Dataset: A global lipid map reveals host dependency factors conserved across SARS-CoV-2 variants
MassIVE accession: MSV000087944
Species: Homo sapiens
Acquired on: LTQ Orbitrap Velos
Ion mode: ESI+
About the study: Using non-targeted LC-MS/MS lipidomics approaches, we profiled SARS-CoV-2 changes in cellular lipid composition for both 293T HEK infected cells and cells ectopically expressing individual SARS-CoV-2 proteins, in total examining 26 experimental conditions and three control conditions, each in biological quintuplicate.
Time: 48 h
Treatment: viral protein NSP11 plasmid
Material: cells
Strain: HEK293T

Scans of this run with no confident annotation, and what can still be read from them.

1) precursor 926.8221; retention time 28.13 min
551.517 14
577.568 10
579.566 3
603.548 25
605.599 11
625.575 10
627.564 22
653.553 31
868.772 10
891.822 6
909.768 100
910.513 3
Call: Ion formula probably C59H108NO6+.

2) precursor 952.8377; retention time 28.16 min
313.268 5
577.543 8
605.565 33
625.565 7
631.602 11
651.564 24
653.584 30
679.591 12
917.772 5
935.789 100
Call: Ion formula probably C61H110NO6+.

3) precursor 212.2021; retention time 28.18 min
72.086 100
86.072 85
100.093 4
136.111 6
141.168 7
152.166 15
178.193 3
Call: Ion formula probably C13H26NO+. This scan alone may not settle the call. Some main peaks are unassigned, so the spectrum may be mixed.

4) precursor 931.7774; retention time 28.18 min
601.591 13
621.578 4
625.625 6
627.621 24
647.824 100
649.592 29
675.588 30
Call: Ion formula C59H104NaO6+; adduct and structure open. This scan alone may not settle the call.

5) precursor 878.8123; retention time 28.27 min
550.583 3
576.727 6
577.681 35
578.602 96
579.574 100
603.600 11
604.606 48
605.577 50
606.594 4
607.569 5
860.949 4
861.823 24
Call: Ion formula probably C55H106NO6+. The selected precursor is its M+2 isotope peak. Estimated probability 0.55.

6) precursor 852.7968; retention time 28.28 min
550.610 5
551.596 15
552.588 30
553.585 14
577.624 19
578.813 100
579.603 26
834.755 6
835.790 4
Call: Ion formula probably C53H104NO6+. The selected precursor is its M+2 isotope peak.

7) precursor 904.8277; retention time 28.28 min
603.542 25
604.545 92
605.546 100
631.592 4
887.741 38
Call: Ion formula C57H108NO6+; adduct and structure open. The selected precursor is its M+2 isotope peak.

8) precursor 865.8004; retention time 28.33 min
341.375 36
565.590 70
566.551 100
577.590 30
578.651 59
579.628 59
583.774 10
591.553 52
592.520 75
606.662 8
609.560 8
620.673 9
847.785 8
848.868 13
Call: Ion formula probably C53H105N2O6+. This scan alone may not settle the call.

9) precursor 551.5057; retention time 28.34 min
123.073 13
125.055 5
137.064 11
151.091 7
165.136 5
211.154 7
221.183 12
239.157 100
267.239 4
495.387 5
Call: Ion formula C35H67O4+; adduct and structure open. This scan alone may not settle the call. Some main peaks are unassigned, so the spectrum may be mixed.

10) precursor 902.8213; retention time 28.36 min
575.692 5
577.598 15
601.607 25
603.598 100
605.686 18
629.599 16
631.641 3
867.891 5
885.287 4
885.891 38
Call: Ion formula probably C57H108NO6+. Estimated probability 0.81.

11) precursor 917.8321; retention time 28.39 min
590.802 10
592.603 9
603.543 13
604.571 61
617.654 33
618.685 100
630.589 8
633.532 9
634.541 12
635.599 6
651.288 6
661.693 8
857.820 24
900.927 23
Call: Ion formula probably C57H109N2O6+. Another ion of the same compound would help confirm this.

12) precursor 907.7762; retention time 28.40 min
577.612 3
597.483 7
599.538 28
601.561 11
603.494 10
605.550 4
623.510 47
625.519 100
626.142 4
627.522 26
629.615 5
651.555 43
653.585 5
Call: Ion formula probably C57H104NaO6+.

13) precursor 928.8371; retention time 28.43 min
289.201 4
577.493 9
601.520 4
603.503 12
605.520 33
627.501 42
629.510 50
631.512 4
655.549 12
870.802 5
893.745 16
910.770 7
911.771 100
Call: Ion formula C59H110NO6+; adduct and structure open. This scan alone may not settle the call. Some main peaks are unassigned, so the spectrum may be mixed.

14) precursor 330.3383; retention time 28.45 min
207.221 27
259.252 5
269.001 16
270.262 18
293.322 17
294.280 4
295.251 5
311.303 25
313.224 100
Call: Ion formula probably C20H44NO2+. Some main peaks are unassigned, so the spectrum may be mixed.

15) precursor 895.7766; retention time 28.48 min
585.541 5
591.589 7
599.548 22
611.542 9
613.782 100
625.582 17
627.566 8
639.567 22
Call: Ion formula C56H104NaO6+; adduct and structure open. This scan alone may not settle the call.

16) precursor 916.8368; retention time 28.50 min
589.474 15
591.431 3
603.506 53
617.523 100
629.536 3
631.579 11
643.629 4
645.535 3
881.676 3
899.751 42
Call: Ion formula probably C58H110NO6+. This scan alone may not settle the call. Some main peaks are unassigned, so the spectrum may be mixed.

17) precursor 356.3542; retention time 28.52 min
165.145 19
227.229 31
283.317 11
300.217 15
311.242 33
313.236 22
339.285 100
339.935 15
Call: Ion formula probably C22H46NO2+.

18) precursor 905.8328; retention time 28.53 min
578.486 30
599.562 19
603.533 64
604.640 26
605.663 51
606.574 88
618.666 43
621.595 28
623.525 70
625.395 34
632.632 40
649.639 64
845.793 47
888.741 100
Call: Ion formula probably C56H109N2O6+. Another ion of the same compound would help confirm this.

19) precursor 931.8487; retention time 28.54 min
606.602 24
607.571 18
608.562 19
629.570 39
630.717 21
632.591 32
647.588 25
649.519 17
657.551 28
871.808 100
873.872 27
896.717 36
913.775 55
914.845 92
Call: Ion formula probably C58H111N2O6+. Another ion of the same compound would help confirm this.

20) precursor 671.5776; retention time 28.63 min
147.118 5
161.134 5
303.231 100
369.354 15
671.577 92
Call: A weak lead: CE 18:2, C45H76O2, [M+Na]+. Estimated probability 0.58.

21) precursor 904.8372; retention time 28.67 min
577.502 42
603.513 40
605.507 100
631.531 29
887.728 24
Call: Ion formula probably C57H110NO6+.

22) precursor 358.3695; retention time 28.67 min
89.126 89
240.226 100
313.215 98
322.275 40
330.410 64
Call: Ion formula probably C22H48NO2+.

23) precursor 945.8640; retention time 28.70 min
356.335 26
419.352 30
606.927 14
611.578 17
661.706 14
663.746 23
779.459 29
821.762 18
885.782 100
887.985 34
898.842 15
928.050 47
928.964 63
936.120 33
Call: Ion formula probably C59H113N2O6+. Another ion of the same compound would help confirm this.

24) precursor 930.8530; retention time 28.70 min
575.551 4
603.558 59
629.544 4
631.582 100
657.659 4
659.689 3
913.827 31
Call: Ion formula C59H112NO6+; adduct and structure open.

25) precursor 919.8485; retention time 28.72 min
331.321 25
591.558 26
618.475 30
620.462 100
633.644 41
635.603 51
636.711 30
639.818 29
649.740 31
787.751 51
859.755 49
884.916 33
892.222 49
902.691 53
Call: Ion formula probably C57H111N2O6+. Another ion of the same compound would help confirm this.

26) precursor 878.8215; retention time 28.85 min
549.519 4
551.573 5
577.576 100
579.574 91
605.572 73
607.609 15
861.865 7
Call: Ion formula probably C55H108NO6+. This scan alone may not settle the call.

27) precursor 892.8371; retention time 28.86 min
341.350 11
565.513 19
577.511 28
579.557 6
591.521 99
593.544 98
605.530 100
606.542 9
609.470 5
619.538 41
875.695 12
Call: Ion formula probably C56H110NO6+. This scan alone may not settle the call.

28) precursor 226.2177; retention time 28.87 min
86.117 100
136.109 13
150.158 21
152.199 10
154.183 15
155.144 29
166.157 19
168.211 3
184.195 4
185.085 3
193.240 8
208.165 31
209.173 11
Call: Ion formula probably C14H28NO+. This scan alone may not settle the call. Some main peaks are unassigned, so the spectrum may be mixed.

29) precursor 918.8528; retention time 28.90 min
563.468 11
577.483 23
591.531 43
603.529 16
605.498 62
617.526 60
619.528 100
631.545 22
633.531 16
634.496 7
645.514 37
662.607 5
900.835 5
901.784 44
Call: Ion formula probably C58H112NO6+.
